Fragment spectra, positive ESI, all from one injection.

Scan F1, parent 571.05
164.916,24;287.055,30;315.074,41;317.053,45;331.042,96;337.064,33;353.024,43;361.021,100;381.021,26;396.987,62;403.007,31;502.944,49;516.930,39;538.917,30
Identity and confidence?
Reads as inorganic or metal-containing ion. This scan alone may not settle the call. Confidence 0.78. RT = 1.8 min

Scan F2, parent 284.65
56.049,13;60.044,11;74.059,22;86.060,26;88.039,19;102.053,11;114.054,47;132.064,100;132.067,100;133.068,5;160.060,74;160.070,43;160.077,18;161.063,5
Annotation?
Reads as inorganic or metal-containing ion. This scan alone may not settle the call. Confidence 0.78. RT = 1.8 min

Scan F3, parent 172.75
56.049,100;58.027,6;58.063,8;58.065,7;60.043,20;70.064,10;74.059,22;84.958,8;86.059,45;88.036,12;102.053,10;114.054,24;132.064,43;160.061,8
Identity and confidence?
Reads as inorganic or metal-containing ion. This scan alone may not settle the call. Confidence 0.78. RT = 1.8 min

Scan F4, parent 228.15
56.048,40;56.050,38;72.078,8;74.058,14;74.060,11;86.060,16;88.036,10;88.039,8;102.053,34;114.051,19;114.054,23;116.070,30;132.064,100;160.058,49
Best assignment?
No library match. No formula scored well. Fragments with one fitting formula: 56.050 C3H6N+. RT = 1.8 min

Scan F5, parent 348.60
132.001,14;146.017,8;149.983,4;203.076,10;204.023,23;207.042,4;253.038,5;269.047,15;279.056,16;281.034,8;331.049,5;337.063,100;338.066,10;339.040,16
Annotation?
Reads as inorganic or metal-containing ion. This scan alone may not settle the call. Confidence 0.78. RT = 1.7 min

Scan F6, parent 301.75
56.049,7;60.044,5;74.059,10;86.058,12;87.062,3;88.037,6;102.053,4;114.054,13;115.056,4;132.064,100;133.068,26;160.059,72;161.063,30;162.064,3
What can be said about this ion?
Reads as inorganic or metal-containing ion. This scan alone may not settle the call. Confidence 0.78. RT = 1.7 min

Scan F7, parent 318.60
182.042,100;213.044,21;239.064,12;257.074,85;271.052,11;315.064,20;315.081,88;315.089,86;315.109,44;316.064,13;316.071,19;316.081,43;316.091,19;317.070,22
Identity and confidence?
Reads as inorganic or metal-containing ion. This scan alone may not settle the call. Confidence 0.78. RT = 1.8 min

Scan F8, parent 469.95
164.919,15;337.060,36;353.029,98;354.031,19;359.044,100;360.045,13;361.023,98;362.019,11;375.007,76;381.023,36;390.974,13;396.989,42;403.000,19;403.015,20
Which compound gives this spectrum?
Reads as inorganic or metal-containing ion. This scan alone may not settle the call. Confidence 0.78. RT = 1.8 min

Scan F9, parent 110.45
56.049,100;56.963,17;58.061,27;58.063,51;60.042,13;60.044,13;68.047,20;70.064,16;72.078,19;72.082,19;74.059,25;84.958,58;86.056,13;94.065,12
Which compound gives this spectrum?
Reads as inorganic or metal-containing ion. This scan alone may not settle the call. Confidence 0.78. RT = 1.8 min

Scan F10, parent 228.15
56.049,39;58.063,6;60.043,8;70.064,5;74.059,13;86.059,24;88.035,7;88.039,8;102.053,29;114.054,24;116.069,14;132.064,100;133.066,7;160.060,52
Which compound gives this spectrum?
Reads as inorganic or metal-containing ion. This scan alone may not settle the call. Confidence 0.78. RT = 1.8 min

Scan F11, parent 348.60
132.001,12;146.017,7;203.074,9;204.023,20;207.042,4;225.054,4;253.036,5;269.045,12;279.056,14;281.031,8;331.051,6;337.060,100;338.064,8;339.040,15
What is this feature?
Reads as inorganic or metal-containing ion. This scan alone may not settle the call. Confidence 0.78. RT = 1.8 min

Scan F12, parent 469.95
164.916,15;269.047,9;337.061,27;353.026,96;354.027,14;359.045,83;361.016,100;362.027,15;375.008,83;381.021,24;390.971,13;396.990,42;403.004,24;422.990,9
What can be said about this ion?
Reads as inorganic or metal-containing ion. This scan alone may not settle the call. Confidence 0.78. RT = 1.8 min

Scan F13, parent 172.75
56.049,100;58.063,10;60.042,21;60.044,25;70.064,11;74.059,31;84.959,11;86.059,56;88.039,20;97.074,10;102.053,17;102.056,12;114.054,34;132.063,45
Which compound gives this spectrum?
Reads as inorganic or metal-containing ion. This scan alone may not settle the call. Confidence 0.78. RT = 1.8 min

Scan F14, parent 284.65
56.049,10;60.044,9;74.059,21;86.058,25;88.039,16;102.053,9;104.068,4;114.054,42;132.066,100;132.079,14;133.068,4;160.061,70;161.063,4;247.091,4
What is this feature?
Reads as inorganic or metal-containing ion. This scan alone may not settle the call. Confidence 0.78. RT = 1.7 min

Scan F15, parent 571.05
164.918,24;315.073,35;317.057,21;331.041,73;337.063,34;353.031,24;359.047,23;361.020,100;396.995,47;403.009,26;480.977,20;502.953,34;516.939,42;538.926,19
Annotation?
Reads as inorganic or metal-containing ion. This scan alone may not settle the call. Confidence 0.78. RT = 1.8 min

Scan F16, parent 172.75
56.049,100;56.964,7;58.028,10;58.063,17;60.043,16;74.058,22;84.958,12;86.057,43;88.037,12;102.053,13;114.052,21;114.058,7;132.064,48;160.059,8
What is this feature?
Reads as inorganic or metal-containing ion. This scan alone may not settle the call. Confidence 0.78. RT = 1.8 min

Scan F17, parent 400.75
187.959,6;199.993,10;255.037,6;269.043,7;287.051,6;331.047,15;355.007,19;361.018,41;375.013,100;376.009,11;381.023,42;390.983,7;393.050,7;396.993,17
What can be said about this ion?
Reads as inorganic or metal-containing ion. This scan alone may not settle the call. Confidence 0.78. RT = 1.8 min

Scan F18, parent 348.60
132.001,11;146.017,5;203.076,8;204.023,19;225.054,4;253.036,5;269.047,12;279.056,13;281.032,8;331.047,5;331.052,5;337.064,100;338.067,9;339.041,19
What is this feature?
Reads as inorganic or metal-containing ion. This scan alone may not settle the call. Confidence 0.78. RT = 1.8 min

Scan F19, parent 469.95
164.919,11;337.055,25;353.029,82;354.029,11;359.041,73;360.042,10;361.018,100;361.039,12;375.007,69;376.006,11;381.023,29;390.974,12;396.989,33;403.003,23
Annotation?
Reads as inorganic or metal-containing ion. This scan alone may not settle the call. Confidence 0.78. RT = 1.8 min

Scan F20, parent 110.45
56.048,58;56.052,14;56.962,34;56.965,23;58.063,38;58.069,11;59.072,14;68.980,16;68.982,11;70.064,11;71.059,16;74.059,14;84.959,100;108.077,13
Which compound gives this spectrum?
Reads as inorganic or metal-containing ion. This scan alone may not settle the call. Confidence 0.78. RT = 1.8 min

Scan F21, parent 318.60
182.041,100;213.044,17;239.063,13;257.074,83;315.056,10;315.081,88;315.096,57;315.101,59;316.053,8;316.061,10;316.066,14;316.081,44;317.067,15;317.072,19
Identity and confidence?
Reads as inorganic or metal-containing ion. This scan alone may not settle the call. Confidence 0.78. RT = 1.8 min

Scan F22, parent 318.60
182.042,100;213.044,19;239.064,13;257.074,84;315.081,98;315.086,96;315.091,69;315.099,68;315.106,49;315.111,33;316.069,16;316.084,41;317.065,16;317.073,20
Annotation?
Reads as inorganic or metal-containing ion. This scan alone may not settle the call. Confidence 0.78. RT = 1.8 min

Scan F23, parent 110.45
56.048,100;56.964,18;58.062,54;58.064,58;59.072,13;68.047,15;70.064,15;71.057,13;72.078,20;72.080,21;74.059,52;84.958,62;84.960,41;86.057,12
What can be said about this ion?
Reads as inorganic or metal-containing ion. This scan alone may not settle the call. Confidence 0.78. RT = 1.8 min

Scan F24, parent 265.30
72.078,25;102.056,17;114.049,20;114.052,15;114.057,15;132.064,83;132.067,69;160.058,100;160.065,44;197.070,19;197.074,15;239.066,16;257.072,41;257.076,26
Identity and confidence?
Reads as inorganic or metal-containing ion. This scan alone may not settle the call. Confidence 0.78. RT = 1.8 min

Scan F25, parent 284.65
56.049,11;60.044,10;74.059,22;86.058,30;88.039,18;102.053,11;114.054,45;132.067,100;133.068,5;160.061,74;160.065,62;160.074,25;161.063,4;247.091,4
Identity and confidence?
Reads as inorganic or metal-containing ion. This scan alone may not settle the call. Confidence 0.78. RT = 1.8 min

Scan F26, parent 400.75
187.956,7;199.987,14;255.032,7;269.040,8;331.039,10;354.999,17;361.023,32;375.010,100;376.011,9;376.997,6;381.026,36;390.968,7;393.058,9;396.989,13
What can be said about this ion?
Reads as inorganic or metal-containing ion. This scan alone may not settle the call. Confidence 0.78. RT = 1.8 min

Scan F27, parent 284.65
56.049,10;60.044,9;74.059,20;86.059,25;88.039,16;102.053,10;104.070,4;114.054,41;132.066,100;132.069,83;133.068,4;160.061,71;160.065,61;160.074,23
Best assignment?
Reads as inorganic or metal-containing ion. This scan alone may not settle the call. Confidence 0.78. RT = 1.8 min

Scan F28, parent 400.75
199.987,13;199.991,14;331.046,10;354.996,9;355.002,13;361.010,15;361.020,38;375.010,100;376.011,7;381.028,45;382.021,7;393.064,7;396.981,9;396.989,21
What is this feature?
Reads as inorganic or metal-containing ion. This scan alone may not settle the call. Confidence 0.78. RT = 1.8 min

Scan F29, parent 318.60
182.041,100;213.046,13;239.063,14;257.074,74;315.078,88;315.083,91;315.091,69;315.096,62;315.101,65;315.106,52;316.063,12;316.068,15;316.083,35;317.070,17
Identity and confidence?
Reads as inorganic or metal-containing ion. This scan alone may not settle the call. Confidence 0.78. RT = 1.7 min

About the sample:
Species named by the depositors: Water
This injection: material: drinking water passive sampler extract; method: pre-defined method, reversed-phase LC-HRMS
Tags: Network
Repository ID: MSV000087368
